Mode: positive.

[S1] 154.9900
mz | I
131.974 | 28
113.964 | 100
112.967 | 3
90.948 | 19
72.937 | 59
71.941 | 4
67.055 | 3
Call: Reads as inorganic or metal-containing ion. (p = 0.80). tR 4.9 min.

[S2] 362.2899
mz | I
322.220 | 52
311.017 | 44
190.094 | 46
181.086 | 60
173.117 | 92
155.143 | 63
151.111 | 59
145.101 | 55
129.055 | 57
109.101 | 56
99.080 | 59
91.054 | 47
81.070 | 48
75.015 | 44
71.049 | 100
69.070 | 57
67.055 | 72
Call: Best ion formula, uncertain: C19H40NO5+. tR 4.9 min.

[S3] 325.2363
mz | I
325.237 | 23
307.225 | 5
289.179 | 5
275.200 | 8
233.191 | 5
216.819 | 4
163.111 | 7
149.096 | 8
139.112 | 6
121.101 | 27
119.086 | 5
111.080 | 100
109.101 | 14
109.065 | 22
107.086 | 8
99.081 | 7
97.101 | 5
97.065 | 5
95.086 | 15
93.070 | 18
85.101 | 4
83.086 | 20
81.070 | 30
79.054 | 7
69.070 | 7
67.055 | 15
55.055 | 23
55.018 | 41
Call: Assigned ions: 111.080 C7H11O+, 55.018 C3H3O+. A weak lead: FA 18:3;O2 methyl ester, C19H32O4, [M+H]+. (p = 0.51). tR 4.9 min.

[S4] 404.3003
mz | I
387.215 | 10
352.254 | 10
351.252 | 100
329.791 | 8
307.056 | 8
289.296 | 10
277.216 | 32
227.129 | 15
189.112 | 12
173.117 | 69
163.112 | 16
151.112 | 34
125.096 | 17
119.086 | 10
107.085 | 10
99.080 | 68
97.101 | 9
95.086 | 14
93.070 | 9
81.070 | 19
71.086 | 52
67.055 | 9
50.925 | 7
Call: Fragments: 173.117 C9H17O3+, 99.080 C6H11O+. Ion C21H42NO6+, likely [M+NH4]+ of C21H38O6; structure open. (p = 0.87). tR 5.0 min.

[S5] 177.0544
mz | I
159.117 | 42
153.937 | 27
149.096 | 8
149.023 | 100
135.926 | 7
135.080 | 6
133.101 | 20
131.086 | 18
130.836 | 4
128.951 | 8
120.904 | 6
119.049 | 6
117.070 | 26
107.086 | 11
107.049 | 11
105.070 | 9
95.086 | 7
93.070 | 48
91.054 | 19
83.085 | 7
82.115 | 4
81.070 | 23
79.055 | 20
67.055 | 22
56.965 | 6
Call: Ion formula C10H9O3+; adduct and structure open. This scan alone may not settle the call. (p = 0.94). tR 5.0 min.
Ranked candidates for C10H10O4 [M+H-H2O]+: 0.16 Monoethyl phthalate, CCOC(=O)c1ccccc1C(=O)O; 0.84 other

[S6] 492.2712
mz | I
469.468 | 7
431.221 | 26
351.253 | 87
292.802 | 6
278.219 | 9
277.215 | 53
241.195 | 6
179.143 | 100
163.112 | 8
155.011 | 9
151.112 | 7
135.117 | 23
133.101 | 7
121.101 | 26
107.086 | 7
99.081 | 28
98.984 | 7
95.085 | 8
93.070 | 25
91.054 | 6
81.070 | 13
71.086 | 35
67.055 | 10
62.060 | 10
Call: Fragment formulas: 351.253 C21H35O4+, 179.143 C12H19O+. Best ion formula, uncertain: C23H43NO8P+. (p = 0.69). tR 5.0 min.

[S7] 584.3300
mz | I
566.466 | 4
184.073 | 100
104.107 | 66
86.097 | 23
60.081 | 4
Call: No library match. No confident formula. By mass alone: 104.107 C5H14NO+, 86.097 C5H12N+. tR 5.1 min.

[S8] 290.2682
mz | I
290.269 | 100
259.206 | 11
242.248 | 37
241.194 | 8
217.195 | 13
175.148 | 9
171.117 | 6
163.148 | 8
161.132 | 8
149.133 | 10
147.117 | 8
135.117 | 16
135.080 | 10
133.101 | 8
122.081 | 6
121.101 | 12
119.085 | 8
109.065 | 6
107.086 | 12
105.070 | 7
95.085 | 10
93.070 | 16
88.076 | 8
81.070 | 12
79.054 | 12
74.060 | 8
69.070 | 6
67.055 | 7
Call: Best ion formula, uncertain: C16H36NO3+. This scan alone may not settle the call. (p = 0.81). tR 5.1 min.

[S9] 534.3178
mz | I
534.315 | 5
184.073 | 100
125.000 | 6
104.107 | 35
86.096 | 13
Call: Fragments: 184.073 C5H15NO4P+, 125.000 C2H6O4P+, 104.107 C5H14NO+, 86.096 C5H12N+. Probably PC 18:2, C26H48NO8P, as [M+H]+. (p = 0.71). tR 5.1 min.

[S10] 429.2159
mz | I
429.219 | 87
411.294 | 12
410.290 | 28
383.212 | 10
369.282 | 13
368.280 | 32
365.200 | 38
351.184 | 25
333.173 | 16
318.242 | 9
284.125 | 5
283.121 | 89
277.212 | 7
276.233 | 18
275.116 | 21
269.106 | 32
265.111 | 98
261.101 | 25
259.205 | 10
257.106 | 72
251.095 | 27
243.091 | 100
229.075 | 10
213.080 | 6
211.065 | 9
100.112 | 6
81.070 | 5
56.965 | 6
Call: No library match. Tentative formulas, best first: C19H33N4O5S+ (score 0.29, explains 83%). Neutral losses: CH2O2 + H2O to 365.200. By mass alone: 100.112 C6H14N+, 81.070 C6H9+. tR 5.1 min.

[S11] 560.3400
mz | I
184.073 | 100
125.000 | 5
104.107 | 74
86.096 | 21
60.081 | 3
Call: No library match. Tentative formulas, best first: C26H51NNaO10+ (score 0.38, explains 82%). By mass alone: 104.107 C5H14NO+, 86.096 C5H12N+. tR 5.2 min.

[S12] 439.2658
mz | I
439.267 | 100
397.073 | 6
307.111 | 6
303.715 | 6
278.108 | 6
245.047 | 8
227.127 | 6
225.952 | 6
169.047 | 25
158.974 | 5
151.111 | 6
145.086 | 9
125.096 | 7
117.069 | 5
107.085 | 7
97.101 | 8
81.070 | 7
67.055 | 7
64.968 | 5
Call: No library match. Tentative formulas, best first: C22H40NaO7+ (score 0.13, explains 54%). By mass alone: 145.086 C7H13O3+, 97.101 C7H13+, 67.055 C5H7+. tR 5.2 min.

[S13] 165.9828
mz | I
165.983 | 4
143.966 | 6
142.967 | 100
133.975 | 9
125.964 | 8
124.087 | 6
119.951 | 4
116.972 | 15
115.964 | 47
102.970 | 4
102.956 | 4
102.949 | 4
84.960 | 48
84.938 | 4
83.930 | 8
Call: Reads as inorganic or metal-containing ion. (p = 0.80). tR 5.2 min.

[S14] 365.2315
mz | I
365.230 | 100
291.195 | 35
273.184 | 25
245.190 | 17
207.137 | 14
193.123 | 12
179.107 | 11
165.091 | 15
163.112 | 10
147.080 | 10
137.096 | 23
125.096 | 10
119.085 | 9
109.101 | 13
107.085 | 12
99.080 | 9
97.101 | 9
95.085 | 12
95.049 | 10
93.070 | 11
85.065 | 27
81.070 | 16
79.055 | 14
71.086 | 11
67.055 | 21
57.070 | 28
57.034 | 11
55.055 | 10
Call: Best ion formula, uncertain: C21H33O5+. This scan alone may not settle the call. (p = 0.68). tR 5.2 min.

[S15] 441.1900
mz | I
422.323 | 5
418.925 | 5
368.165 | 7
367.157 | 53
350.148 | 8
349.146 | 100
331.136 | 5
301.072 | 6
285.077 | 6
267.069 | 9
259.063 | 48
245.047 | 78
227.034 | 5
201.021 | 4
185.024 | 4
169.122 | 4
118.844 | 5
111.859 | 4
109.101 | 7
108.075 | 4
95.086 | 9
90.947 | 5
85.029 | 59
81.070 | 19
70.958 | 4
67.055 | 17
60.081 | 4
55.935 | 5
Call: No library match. No confident formula. By mass alone: 85.029 C4H5O2+, 81.070 C6H9+, 67.055 C5H7+. tR 5.2 min.

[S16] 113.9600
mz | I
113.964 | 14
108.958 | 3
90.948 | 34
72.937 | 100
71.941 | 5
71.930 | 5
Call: Reads as inorganic or metal-containing ion. (p = 0.80). tR 5.2 min.

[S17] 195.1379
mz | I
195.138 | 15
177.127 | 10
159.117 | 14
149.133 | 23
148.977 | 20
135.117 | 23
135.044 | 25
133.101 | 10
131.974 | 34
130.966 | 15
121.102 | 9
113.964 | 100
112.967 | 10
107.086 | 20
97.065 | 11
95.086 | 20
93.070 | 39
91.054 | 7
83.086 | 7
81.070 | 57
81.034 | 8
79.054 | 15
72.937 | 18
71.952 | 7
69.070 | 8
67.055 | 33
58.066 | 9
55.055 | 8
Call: Peaks explained: 93.070 C7H9+, 81.070 C6H9+, 67.055 C5H7+. Ion C12H19O2+, likely [M+H]+ of C12H18O2; structure open. Likely class: Lactones. (p = 0.93). tR 5.3 min.

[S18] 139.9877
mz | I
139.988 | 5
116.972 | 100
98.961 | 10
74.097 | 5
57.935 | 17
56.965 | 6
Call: Reads as inorganic or metal-containing ion. (p = 0.80). tR 5.3 min.

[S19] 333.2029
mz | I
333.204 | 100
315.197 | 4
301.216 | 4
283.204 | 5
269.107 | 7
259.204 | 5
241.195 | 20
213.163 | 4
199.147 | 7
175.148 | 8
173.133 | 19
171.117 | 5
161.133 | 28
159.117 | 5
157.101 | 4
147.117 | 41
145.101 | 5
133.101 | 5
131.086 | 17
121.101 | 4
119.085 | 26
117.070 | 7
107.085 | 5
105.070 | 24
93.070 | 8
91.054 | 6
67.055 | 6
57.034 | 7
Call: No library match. Tentative formulas, best first: C18H30NaO4+ (score 0.13, explains 89%). By mass alone: 161.133 C12H17+, 147.117 C11H15+, 119.085 C9H11+. tR 5.3 min.

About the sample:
Organism: Mus musculus
Mass spectrometer: Q Exactive
Preparation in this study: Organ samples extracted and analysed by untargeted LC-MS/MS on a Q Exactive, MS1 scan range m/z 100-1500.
This injection: material: heart; sex: female
Project: ABX 3D Mouse Plates 22-28
